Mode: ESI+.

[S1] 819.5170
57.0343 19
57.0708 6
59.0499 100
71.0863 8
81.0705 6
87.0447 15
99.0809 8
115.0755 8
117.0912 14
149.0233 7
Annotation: Small ions: 117.0912 C6H13O2+, 115.0755 C6H11O2+, 99.0809 C6H11O+, 87.0447 C4H7O2+, 81.0705 C6H9+, 71.0863 C5H11+, 59.0499 C3H7O+, 57.0343 C3H5O+. No confident formula. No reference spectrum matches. Retention time: 38.9 min.

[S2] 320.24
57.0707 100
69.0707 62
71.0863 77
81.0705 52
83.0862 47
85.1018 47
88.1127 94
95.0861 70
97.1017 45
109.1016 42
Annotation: Small ions: 109.1016 C8H13+, 97.1017 C7H13+, 95.0861 C7H11+, 88.1127 C5H14N+, 85.1018 C6H13+, 83.0862 C6H11+, 81.0705 C6H9+, 71.0863 C5H11+, 69.0707 C5H9+. No confident formula. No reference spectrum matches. Retention time: 38.5 min.

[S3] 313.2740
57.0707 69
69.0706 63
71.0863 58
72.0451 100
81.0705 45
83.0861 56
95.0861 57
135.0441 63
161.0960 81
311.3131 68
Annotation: Small ions: 95.0861 C7H11+, 83.0861 C6H11+, 81.0705 C6H9+, 72.0451 C3H6NO+, 71.0863 C5H11+, 69.0706 C5H9+, 57.0707 C4H9+. No confident formula. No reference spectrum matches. Retention time: 38.7 min.

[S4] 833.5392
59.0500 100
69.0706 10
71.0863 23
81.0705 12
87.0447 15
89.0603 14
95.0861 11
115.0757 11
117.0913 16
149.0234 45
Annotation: Small ions: 117.0913 C6H13O2+, 115.0757 C6H11O2+, 95.0861 C7H11+, 89.0603 C4H9O2+, 87.0447 C4H7O2+, 81.0705 C6H9+, 71.0863 C5H11+, 69.0706 C5H9+, 59.0500 C3H7O+. No confident formula. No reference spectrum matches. Retention time: 38.8 min.

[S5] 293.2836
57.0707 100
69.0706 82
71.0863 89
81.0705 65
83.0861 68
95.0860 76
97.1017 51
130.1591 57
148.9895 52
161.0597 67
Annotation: Small ions: 97.1017 C7H13+, 95.0860 C7H11+, 83.0861 C6H11+, 81.0705 C6H9+, 71.0863 C5H11+, 69.0706 C5H9+, 57.0707 C4H9+. No confident formula. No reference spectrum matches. Retention time: 38.8 min.

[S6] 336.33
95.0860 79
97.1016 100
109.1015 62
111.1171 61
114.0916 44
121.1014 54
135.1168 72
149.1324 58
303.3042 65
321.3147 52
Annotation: Small ions: 135.1168 C10H15+, 121.1014 C9H13+, 114.0916 C6H12NO+, 111.1171 C8H15+, 109.1015 C8H13+, 97.1016 C7H13+, 95.0860 C7H11+. No confident formula. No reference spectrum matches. Retention time: 38.8 min.

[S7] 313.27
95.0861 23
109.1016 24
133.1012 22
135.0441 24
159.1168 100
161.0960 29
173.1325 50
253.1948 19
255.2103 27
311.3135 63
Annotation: Small ions: 109.1016 C8H13+, 95.0861 C7H11+. No confident formula. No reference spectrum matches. Retention time: 38.5 min.

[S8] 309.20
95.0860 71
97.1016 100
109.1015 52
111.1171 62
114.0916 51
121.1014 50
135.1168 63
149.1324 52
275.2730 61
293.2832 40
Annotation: Small ions: 135.1168 C10H15+, 121.1014 C9H13+, 114.0916 C6H12NO+, 111.1171 C8H15+, 109.1015 C8H13+, 97.1016 C7H13+, 95.0860 C7H11+. No confident formula. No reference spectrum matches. Retention time: 38.8 min.

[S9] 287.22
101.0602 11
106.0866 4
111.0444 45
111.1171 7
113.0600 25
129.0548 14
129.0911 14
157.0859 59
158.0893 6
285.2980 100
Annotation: Small ions: 129.0911 C7H13O2+, 129.0548 C6H9O3+, 113.0600 C6H9O2+. No confident formula. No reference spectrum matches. Retention time: 38.5 min.

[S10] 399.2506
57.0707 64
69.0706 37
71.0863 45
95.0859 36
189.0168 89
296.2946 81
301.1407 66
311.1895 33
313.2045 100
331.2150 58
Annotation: Small ions: 95.0859 C7H11+, 71.0863 C5H11+, 69.0706 C5H9+, 57.0707 C4H9+. No confident formula. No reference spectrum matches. Retention time: 38.8 min.

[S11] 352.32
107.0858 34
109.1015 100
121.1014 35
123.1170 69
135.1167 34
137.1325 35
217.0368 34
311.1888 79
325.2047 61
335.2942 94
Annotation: Small ions: 137.1325 C10H17+, 123.1170 C9H15+, 121.1014 C9H13+, 109.1015 C8H13+, 107.0858 C8H11+. No confident formula. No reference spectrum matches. Retention time: 38.6 min.

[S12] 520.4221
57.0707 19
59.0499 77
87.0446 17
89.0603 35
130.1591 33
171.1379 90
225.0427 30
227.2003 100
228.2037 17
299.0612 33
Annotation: Small ions: 130.1591 C8H20N+, 89.0603 C4H9O2+, 87.0446 C4H7O2+, 59.0499 C3H7O+, 57.0707 C4H9+. Possible markers: 89.0603 (polyethylene glycol unit). No confident formula. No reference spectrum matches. Retention time: 38.6 min.

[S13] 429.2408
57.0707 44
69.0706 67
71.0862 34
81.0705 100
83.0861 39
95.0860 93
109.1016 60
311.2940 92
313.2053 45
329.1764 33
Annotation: Small ions: 109.1016 C8H13+, 95.0860 C7H11+, 83.0861 C6H11+, 81.0705 C6H9+, 71.0862 C5H11+, 69.0706 C5H9+, 57.0707 C4H9+. No confident formula. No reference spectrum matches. Retention time: 38.7 min.

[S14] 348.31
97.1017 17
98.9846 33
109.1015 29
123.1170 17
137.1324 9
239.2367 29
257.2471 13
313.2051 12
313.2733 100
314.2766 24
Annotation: Small ions: 137.1324 C10H17+, 123.1170 C9H15+, 109.1015 C8H13+, 97.1017 C7H13+. No confident formula. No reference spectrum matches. Retention time: 38.6 min.

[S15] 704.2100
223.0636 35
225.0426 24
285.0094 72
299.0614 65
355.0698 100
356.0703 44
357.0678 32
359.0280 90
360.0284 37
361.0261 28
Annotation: Reads as siloxane background ion. Retention time: 38.8 min.

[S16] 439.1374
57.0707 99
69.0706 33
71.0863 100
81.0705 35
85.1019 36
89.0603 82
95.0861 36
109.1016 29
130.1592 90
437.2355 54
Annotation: Small ions: 130.1592 C8H20N+, 109.1016 C8H13+, 95.0861 C7H11+, 89.0603 C4H9O2+, 85.1019 C6H13+, 81.0705 C6H9+, 71.0863 C5H11+, 69.0706 C5H9+. Possible markers: 89.0603 (polyethylene glycol unit). No confident formula. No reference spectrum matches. Retention time: 38.8 min.

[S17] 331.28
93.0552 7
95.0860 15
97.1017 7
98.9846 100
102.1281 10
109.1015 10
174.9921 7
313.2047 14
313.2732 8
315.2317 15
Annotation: Small ions: 109.1015 C8H13+, 102.1281 C6H16N+, 97.1017 C7H13+, 95.0860 C7H11+, 93.0552 C3H9O3+. No confident formula. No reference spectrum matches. Retention time: 38.6 min.

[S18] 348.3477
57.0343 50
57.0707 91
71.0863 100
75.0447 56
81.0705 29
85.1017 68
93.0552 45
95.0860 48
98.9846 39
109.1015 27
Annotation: Small ions: 109.1015 C8H13+, 95.0860 C7H11+, 93.0552 C3H9O3+, 85.1017 C6H13+, 81.0705 C6H9+, 75.0447 C3H7O2+, 71.0863 C5H11+, 57.0707 C4H9+, 57.0343 C3H5O+. No confident formula. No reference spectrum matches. Retention time: 38.5 min.

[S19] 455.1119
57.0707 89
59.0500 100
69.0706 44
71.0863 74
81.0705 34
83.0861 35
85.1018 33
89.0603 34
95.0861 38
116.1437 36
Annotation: Small ions: 116.1437 C7H18N+, 95.0861 C7H11+, 89.0603 C4H9O2+, 85.1018 C6H13+, 83.0861 C6H11+, 81.0705 C6H9+, 71.0863 C5H11+, 69.0706 C5H9+, 59.0500 C3H7O+. Possible markers: 89.0603 (polyethylene glycol unit). No confident formula. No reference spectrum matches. Retention time: 38.7 min.

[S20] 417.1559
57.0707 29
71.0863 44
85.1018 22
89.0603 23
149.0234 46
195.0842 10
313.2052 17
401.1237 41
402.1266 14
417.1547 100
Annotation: Small ions: 89.0603 C4H9O2+, 85.1018 C6H13+, 71.0863 C5H11+. Possible markers: 89.0603 (polyethylene glycol unit). No confident formula. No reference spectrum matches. Retention time: 38.7 min.

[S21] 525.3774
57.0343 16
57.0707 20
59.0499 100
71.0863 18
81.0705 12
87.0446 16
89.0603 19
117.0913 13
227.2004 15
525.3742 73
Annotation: Small ions: 117.0913 C6H13O2+, 89.0603 C4H9O2+, 87.0446 C4H7O2+, 81.0705 C6H9+, 71.0863 C5H11+, 59.0499 C3H7O+, 57.0707 C4H9+, 57.0343 C3H5O+. Possible markers: 89.0603 (polyethylene glycol unit). No confident formula. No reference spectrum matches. Retention time: 38.6 min.

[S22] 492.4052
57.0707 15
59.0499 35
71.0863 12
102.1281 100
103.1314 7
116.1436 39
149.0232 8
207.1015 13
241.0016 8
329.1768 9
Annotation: Small ions: 116.1436 C7H18N+, 102.1281 C6H16N+, 71.0863 C5H11+, 59.0499 C3H7O+, 57.0707 C4H9+. No confident formula. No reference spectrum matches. Retention time: 38.8 min.

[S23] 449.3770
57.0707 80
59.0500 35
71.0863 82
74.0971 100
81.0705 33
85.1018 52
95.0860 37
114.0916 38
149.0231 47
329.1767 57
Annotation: Small ions: 114.0916 C6H12NO+, 95.0860 C7H11+, 85.1018 C6H13+, 81.0705 C6H9+, 74.0971 C4H12N+, 71.0863 C5H11+, 59.0500 C3H7O+, 57.0707 C4H9+. No confident formula. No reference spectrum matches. Retention time: 38.6 min.

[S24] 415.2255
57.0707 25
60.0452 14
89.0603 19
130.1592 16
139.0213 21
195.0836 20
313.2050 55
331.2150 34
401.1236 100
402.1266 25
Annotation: Small ions: 130.1592 C8H20N+, 89.0603 C4H9O2+, 60.0452 C2H6NO+. Possible markers: 89.0603 (polyethylene glycol unit). No confident formula. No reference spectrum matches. Retention time: 38.5 min.

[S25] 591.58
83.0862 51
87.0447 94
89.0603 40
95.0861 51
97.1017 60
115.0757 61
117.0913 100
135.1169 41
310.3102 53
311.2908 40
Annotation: Small ions: 135.1169 C10H15+, 117.0913 C6H13O2+, 115.0757 C6H11O2+, 97.1017 C7H13+, 95.0861 C7H11+, 89.0603 C4H9O2+, 87.0447 C4H7O2+, 83.0862 C6H11+. Possible markers: 89.0603 (polyethylene glycol unit). No confident formula. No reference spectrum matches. Retention time: 38.8 min.

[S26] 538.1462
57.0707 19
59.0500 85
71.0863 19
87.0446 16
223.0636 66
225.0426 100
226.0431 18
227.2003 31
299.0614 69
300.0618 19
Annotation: Small ions: 87.0446 C4H7O2+, 71.0863 C5H11+, 59.0500 C3H7O+, 57.0707 C4H9+. No confident formula. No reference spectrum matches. Retention time: 38.7 min.

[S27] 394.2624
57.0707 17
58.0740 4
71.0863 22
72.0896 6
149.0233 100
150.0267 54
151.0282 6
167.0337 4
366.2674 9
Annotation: Small ions: 71.0863 C5H11+, 57.0707 C4H9+. No confident formula. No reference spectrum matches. Retention time: 38.9 min.

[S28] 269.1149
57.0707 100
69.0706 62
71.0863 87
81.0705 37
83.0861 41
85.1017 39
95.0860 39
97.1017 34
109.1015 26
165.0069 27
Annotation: Small ions: 109.1015 C8H13+, 97.1017 C7H13+, 95.0860 C7H11+, 85.1017 C6H13+, 83.0861 C6H11+, 81.0705 C6H9+, 71.0863 C5H11+, 69.0706 C5H9+, 57.0707 C4H9+. No confident formula. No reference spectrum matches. Retention time: 38.8 min.

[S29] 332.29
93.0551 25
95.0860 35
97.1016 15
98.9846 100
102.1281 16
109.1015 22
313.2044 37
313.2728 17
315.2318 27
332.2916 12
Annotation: Small ions: 109.1015 C8H13+, 102.1281 C6H16N+, 97.1016 C7H13+, 95.0860 C7H11+, 93.0551 C3H9O3+. No confident formula. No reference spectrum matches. Retention time: 38.6 min.

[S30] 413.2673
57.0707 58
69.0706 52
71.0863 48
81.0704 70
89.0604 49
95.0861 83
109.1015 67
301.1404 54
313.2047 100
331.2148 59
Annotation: Small ions: 109.1015 C8H13+, 95.0861 C7H11+, 89.0604 C4H9O2+, 81.0704 C6H9+, 71.0863 C5H11+, 69.0706 C5H9+, 57.0707 C4H9+. Possible markers: 89.0604 (polyethylene glycol unit). No confident formula. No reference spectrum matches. Retention time: 38.7 min.

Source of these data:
Sample origin: Theonella swinhoei
Acquired on: Q Exactive
Preparation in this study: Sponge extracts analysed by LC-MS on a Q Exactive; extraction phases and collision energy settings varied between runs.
Project: Theonella swinhoei (white chemotype)
